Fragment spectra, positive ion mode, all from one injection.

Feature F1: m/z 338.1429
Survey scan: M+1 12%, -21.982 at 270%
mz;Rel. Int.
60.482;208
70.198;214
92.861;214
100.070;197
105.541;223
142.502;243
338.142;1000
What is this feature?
Composition C12H21N5NaO5+; not identified further. A better scan would help confirm this. Some main peaks are unassigned, so the spectrum may be mixed. Elutes at 335 s. Collision energy 50.

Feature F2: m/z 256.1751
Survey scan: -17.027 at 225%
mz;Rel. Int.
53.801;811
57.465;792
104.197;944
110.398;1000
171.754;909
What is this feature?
Composition C10H26NO6+; not identified further. Another ion of the same compound would help confirm this. Some main peaks are unassigned, so the spectrum may be mixed. Elutes at 335 s. Collision energy 50.

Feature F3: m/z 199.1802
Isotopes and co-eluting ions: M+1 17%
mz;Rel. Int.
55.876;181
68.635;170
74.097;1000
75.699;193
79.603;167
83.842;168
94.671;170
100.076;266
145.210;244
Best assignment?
C11H23N2O+; most likely C11H22N2O as [M+H]+. No structure assigned. Some main peaks are unassigned, so the spectrum may be mixed. Elutes at 335 s. Collision energy 50.

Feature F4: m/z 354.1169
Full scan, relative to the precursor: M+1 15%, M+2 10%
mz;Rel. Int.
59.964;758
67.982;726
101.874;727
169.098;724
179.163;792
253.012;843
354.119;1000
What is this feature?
Composition C12H21KN5O5+; not identified further. Another ion of the same compound would help confirm this. Some main peaks are unassigned, so the spectrum may be mixed. Elutes at 336 s. Collision energy 50.

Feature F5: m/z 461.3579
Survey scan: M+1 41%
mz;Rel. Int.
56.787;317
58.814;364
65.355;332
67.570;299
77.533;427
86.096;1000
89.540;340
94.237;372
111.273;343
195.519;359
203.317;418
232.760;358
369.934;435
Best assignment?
Ion formula probably C24H49N2O6+. Some main peaks are unassigned, so the spectrum may be mixed. Elutes at 336 s. Collision energy 50.

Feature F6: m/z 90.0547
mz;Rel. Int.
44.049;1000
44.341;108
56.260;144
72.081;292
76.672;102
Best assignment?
[M+H]+ of C3H7NO2; best candidate, uncertain: Alanine, CC(N)C(=O)O. Class: Carboxylic acids and derivatives. Elutes at 336 s. Collision energy 50.
Fragment ions: 44.049 = C2H6N+ loss of CH2O2
Ranked candidates for C3H7NO2 [M+H]+: Alanine, CC(N)C(=O)O: 0.51; Sarcosine, CNCC(=O)O: 0.13; something else: 0.36

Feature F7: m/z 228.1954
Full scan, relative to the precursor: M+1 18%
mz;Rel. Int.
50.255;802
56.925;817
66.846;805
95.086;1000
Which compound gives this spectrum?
Composition C13H26NO2+; not identified further. A better scan would help confirm this. Some main peaks are unassigned, so the spectrum may be mixed. Elutes at 336 s. Collision energy 50.

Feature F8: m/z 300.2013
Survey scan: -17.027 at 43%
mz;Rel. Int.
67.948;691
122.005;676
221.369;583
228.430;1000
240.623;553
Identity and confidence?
Composition C12H30NO7+; not identified further. A better scan would help confirm this. Some main peaks are unassigned, so the spectrum may be mixed. Elutes at 336 s. Collision energy 50.

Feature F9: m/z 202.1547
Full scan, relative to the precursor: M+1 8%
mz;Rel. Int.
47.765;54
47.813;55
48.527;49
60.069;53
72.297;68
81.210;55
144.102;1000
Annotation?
Ion formula probably C9H20N3O2+. Elutes at 337 s. Collision energy 50.
Fragment ions: 144.102 = C7H14NO2+ loss of C2H6N2

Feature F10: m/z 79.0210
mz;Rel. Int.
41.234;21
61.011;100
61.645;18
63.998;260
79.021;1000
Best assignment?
[M+H]+ of C2H6OS: Dimethyl sulfoxide, C[S+](C)[O-]. Elutes at 337 s. Collision energy 50.
Fragment ions: 61.011 = C2H5S+ loss of H2O; 79.021 = C2H7OS+ precursor
Ranked candidates for C2H6OS [M+H]+: Dimethyl sulfoxide, C[S+](C)[O-]: 0.90; something else: 0.10

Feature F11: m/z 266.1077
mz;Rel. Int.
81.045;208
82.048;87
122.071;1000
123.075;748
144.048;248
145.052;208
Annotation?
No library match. Formula: undetermined. Low-mass fragments fit 122.071 C6H8N3+, 81.045 C4H5N2+. The spectrum may be mixed. Elutes at 337 s. Collision energy 50.

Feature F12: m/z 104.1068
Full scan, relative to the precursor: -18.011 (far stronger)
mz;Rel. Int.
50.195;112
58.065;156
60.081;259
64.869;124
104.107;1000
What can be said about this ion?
[M]+ of C5H14NO: Choline, C[N+](C)(C)CCO. Elutes at 337 s. Collision energy 50.
Fragment ions: 58.065 = C3H8N+ dimethyliminium; 60.081 = C3H10N+ protonated trimethylamine; 104.107 = C5H14NO+ precursor
Ranked candidates for C5H14NO [M]+: Choline, C[N+](C)(C)CCO: 0.93; something else: 0.07

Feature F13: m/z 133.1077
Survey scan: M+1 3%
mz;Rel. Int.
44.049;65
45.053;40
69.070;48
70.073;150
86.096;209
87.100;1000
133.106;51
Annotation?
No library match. Formula: undetermined. Low-mass fragments fit 86.096 C5H12N+, 44.049 C2H6N+. Elutes at 337 s. Collision energy 50.

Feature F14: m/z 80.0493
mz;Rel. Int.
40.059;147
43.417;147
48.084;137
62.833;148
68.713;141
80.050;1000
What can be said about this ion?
Composition C5H6N+; not identified further. Possibly formed in the source. The spectrum may be mixed. Elutes at 337 s. Collision energy 50.

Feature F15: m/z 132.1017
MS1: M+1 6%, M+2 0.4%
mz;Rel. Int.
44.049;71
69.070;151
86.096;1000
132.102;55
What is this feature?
Likely Leucine, CC(C)CC(N)C(=O)O or a close isomer (C6H13NO2, [M+H]+). Class: Carboxylic acids and derivatives. Elutes at 338 s. Collision energy 50.
Fragment ions: 44.049 = C2H6N+ loss of C4H8O2; 69.070 = C5H9+ loss of CH5NO2; 86.096 = C5H12N+ loss of CH2O2; 132.102 = C6H14NO2+ precursor
Ranked candidates for C6H13NO2 [M+H]+: Leucine, CC(C)CC(N)C(=O)O: 0.82; something else: 0.18

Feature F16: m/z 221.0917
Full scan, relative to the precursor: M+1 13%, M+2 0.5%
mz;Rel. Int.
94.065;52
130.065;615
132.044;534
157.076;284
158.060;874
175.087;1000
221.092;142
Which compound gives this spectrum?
[M+H]+ of C11H12N2O3; best candidate, uncertain: Oxindolylalanine, NC(CC1C(=O)Nc2ccccc21)C(=O)O. Class: Indoles and derivatives. Elutes at 338 s. Collision energy 50.
Fragment ions: 94.065 = C6H8N+; 130.065 = C9H8N+ loss of C2H5NO3; 132.044 = C8H6NO+ loss of C3H7NO2; 157.076 = C10H9N2+ loss of CH2O2 + H2O; 158.060 = C10H8NO+ loss of CH5NO2; 175.087 = C10H11N2O+ loss of CH2O2; 221.092 = C11H13N2O3+ precursor
Ranked candidates for C11H12N2O3 [M+H]+: Oxindolylalanine, NC(CC1C(=O)Nc2ccccc21)C(=O)O: 0.64; O=C(O)C1CC2c3ccccc3NOC2N1: 0.04; 2-(3-amino-2-oxo-3,4-dihydro-1H-quinolin-4-yl)acetic acid, NC1C(=O)Nc2ccccc2C1CC(=O)O: 0.04; O=C(O)C1CC2(O)c3ccccc3NC2N1: 0.03; something else: 0.25

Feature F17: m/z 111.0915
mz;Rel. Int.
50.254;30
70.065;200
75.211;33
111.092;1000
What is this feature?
Composition C6H11N2+; not identified further. A better scan would help confirm this. Elutes at 338 s. Collision energy 50.
Fragment ions: 70.065 = C4H8N+ loss of C2H3N; 111.092 = C6H11N2+ precursor

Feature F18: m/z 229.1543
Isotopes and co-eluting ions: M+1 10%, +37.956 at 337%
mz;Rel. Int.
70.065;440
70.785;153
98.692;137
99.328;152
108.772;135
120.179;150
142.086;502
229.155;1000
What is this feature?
Ion formula probably C11H21N2O3+. Elutes at 338 s. Collision energy 50.
Fragment ions: 70.065 = C4H8N+; 142.086 = C7H12NO2+ loss of C4H9NO; 229.155 = C11H21N2O3+ precursor

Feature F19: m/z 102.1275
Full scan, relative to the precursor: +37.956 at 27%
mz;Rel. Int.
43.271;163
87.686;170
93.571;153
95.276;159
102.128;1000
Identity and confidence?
Ion formula probably C6H16N+. A better scan would help confirm this. Elutes at 338 s. Collision energy 50.

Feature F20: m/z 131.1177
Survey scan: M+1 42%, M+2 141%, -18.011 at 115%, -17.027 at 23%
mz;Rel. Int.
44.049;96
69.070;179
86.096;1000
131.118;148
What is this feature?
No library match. Formula: undetermined. Neutral losses: CH3NO to 86.096. Low-mass fragments fit 86.096 C5H12N+, 69.070 C5H9+, 44.049 C2H6N+. Elutes at 338 s. Collision energy 50.

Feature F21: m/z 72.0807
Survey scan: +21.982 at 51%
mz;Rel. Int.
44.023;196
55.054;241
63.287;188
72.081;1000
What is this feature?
Composition C4H10N+; not identified further. A better scan would help confirm this. Elutes at 339 s. Collision energy 50.

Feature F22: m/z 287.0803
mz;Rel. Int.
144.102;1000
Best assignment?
Ion formula probably C9H21O6P2+. A better scan would help confirm this. Some main peaks are unassigned, so the spectrum may be mixed. The spectrum may be mixed. Elutes at 339 s. Collision energy 50.

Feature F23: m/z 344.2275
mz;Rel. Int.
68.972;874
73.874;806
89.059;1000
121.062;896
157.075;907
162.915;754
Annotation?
[M+NH4]+ of C14H30O8; best candidate, uncertain: heptaethylene glycol, OCCOCCOCCOCCOCCOCCOCCO. Some main peaks are unassigned, so the spectrum may be mixed. Elutes at 339 s. Collision energy 50.

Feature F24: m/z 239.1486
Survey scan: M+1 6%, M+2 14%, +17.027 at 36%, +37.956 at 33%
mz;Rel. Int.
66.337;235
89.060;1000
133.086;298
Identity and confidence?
[M+H]+ of C10H22O6; best candidate, uncertain: pentaethylene glycol, OCCOCCOCCOCCOCCO. A better scan would help confirm this. Elutes at 340 s. Collision energy 50.
Fragment ions: 89.060 = C4H9O2+; 133.086 = C6H13O3+
Ranked candidates for C10H22O6 [M+H]+: pentaethylene glycol, OCCOCCOCCOCCOCCO: 0.55; something else: 0.45

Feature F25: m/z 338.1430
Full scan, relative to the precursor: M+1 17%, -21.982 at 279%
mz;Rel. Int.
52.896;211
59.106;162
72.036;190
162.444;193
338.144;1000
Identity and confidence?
Composition C12H21N5NaO5+; not identified further. A better scan would help confirm this. Elutes at 340 s. Collision energy 50.

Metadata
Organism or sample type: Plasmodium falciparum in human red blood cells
Acquired on: Thermo Orbitrap Exploris 240
Sample metadata: dose: 41 µM; health: infected; material: red blood cells; strain: PfD7-GFP; time: 12 h; chromatography: HILIC; Atlantis Premier BEH Z-HILIC (100 x 2.1mm, 1.7um)
Title: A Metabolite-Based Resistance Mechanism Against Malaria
